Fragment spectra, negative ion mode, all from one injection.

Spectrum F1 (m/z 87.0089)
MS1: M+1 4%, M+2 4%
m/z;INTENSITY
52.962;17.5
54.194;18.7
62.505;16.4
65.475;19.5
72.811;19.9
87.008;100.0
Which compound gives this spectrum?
Composition C3H3O3-; not identified further. This scan alone may not settle the call. Eluted at 5.2 min. Energy setting: 35.

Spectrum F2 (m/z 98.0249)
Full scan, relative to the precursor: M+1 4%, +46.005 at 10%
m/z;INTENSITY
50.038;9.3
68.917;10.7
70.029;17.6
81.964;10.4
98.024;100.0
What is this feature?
C4H4NO2-; most likely C4H5NO2 as [M-H]-. No structure assigned. Eluted at 5.3 min. Energy setting: 35.

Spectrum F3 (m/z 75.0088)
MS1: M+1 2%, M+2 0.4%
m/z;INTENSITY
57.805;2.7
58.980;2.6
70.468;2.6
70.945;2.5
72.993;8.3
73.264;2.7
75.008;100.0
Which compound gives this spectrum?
C2H3O3-; most likely C2H4O3 as [M-H]-. No structure assigned. Eluted at 5.3 min. Energy setting: 35.

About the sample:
Source: Homo sapiens
Mass spectrometer: Thermo Orbitrap Fusion Lumos Tribrid
Run details: material: pre-infusion CD19 CAR-T cells; clinical group: leukemia; method: HILIC negative mode; sample source: CAR-T cells; outcome: Short term responders
Project: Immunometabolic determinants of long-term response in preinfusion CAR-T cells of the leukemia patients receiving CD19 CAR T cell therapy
